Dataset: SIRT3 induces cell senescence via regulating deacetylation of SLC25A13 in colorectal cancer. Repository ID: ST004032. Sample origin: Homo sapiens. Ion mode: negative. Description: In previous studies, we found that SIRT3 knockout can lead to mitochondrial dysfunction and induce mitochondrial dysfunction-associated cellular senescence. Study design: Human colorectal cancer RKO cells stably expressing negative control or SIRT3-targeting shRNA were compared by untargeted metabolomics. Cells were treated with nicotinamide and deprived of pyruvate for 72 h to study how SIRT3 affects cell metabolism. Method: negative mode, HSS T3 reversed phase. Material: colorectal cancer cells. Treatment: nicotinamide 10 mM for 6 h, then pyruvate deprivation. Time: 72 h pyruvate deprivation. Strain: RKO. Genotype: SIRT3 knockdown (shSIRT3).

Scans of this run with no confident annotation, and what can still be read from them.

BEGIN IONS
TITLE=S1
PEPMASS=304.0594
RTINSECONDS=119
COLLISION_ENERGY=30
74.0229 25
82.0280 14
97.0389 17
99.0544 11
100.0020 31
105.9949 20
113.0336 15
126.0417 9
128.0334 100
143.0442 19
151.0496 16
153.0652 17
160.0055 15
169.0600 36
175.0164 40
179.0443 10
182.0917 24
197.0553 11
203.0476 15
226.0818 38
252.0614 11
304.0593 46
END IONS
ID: Ion C10H14N3O6S-, likely [M-H]- of C10H15N3O6S; structure open.

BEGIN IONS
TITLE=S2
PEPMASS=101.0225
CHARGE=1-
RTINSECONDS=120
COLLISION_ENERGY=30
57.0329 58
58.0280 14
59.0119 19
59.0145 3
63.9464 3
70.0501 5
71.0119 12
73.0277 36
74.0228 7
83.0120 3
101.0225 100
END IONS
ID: Losses from the precursor: CO to 73.0277, CH2O to 71.0119, C2H2O to 59.0119, CO2 to 57.0329. No confident formula. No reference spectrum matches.

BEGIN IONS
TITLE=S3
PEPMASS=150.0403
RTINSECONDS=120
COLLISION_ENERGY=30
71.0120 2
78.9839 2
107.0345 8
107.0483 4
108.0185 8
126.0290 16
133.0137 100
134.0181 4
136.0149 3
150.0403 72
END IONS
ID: Losses from the precursor: NH3 to 133.0137. No confident formula. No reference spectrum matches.

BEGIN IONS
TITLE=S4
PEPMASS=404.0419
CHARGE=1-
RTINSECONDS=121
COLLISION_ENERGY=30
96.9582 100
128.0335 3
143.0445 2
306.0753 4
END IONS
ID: Ranked ion formulas (unconfirmed): C19H15FNO4S2- (score 0.72, explains 70%). The first would be C19H16FNO4S2 as [M-H]-. Assuming C19H15FNO4S2-: fragment formulas: 306.0753 C18H12NO4-, 96.9582 CH2FS2-. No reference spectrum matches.

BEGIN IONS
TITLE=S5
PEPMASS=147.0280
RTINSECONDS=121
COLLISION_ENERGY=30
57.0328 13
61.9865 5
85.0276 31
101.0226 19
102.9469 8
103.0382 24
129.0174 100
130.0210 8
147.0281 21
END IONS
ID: Losses from the precursor: H2O to 129.0174, CO2 to 103.0382, CH2O2 to 101.0226. No confident formula. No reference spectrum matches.

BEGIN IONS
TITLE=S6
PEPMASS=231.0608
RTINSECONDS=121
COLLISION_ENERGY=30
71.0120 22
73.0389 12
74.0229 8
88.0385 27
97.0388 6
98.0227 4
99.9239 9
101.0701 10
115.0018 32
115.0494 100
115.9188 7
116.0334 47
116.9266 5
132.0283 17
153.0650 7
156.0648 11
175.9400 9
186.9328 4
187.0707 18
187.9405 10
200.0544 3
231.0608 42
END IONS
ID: Ion formula probably C8H11N2O6-.

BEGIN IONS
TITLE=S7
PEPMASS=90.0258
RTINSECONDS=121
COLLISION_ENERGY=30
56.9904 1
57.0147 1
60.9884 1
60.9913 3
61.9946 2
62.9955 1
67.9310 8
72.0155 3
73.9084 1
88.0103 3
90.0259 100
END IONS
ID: Losses from the precursor: H2O to 72.0155, C2H4 to 61.9946. No confident formula. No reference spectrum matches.

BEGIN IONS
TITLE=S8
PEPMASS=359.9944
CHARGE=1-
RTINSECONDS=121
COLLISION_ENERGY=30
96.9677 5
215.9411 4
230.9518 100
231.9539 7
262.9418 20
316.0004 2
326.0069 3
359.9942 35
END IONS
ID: Reads as inorganic or metal-containing ion. Confidence 0.80.

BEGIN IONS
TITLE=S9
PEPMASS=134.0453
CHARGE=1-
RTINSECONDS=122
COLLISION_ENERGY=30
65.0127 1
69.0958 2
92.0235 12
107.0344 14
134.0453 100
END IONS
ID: The ion is C4H8NO4-. This scan alone may not settle the call. Confidence 0.92.
Peak formulas, by exact mass: 134.0453 precursor; 107.0344 C3H7O4- loss of HCN

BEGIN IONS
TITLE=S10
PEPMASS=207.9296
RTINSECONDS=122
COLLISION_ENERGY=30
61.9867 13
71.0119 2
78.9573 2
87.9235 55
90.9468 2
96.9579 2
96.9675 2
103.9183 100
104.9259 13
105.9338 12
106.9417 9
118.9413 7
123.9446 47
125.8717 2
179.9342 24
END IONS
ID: Reads as inorganic or metal-containing ion. Confidence 0.80.

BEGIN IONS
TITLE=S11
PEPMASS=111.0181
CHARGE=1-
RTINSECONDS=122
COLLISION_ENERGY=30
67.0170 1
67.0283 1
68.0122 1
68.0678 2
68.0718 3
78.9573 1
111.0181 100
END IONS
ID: Losses from the precursor: HNCO to 68.0122, CO2 to 67.0283. No confident formula. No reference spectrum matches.

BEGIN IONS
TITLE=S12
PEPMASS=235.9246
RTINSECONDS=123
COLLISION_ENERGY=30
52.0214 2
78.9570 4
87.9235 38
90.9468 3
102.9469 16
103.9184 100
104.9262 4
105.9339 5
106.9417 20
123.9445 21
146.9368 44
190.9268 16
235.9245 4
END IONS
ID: Reads as inorganic or metal-containing ion. Confidence 0.80.

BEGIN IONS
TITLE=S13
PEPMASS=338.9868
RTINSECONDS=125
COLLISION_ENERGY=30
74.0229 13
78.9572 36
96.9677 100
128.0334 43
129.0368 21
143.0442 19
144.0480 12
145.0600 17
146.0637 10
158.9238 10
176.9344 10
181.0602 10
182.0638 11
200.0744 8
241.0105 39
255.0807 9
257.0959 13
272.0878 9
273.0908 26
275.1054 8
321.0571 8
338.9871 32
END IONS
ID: Ion C6H13O12P2-, likely [M-H]- of C6H14O12P2; structure open. Much of the strong signal is not assigned to this ion. The spectrum may be mixed.

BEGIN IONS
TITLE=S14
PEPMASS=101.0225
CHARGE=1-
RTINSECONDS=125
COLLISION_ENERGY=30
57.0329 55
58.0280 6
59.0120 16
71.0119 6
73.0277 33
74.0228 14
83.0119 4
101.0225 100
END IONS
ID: Losses from the precursor: CO to 73.0277, CH2O to 71.0119, C2H2O to 59.0120, CO2 to 57.0329. No confident formula. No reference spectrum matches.

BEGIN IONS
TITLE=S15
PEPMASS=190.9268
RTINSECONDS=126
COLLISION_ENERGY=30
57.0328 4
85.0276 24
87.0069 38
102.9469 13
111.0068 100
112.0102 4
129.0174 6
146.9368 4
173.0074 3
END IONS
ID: Reads as inorganic or metal-containing ion. Confidence 0.80. The spectrum may be mixed.

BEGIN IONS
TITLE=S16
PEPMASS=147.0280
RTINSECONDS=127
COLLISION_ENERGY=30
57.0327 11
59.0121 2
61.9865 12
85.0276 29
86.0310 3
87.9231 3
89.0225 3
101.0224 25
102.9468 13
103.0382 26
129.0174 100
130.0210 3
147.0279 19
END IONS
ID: Losses from the precursor: H2O to 129.0174, CO2 to 103.0382, CH2O2 to 101.0224. No confident formula. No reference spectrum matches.

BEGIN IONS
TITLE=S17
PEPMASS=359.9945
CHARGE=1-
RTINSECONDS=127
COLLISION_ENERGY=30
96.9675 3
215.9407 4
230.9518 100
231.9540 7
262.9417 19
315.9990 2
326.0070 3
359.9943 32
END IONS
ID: Reads as inorganic or metal-containing ion. Confidence 0.80.

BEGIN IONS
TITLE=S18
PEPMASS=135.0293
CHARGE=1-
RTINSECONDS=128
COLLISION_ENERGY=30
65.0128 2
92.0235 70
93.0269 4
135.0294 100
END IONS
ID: Ion formula probably C4H7O5-. This ion alone may not settle the call.

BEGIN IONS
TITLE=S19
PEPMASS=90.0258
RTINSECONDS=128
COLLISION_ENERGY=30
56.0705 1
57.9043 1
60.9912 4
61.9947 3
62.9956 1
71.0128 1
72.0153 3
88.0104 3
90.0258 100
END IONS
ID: Losses from the precursor: H2O to 72.0153, C2H4 to 61.9947. No confident formula. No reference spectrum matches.

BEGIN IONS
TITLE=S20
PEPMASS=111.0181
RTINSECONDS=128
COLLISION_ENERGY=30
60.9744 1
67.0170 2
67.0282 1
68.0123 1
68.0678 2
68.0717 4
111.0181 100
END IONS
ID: Losses from the precursor: HNCO to 68.0123, CO2 to 67.0282. No confident formula. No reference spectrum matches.

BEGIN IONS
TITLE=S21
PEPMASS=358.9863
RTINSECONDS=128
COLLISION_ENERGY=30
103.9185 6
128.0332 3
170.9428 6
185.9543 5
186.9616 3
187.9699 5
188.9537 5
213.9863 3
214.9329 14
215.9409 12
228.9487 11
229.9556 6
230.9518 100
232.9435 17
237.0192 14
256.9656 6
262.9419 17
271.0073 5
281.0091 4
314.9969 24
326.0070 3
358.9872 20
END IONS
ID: Reads as inorganic or metal-containing ion. Confidence 0.80.

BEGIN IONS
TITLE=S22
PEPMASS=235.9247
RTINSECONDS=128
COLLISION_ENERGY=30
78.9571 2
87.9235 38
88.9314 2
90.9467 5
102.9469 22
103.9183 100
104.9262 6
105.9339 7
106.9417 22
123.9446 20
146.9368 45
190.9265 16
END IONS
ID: Reads as inorganic or metal-containing ion. Confidence 0.80.
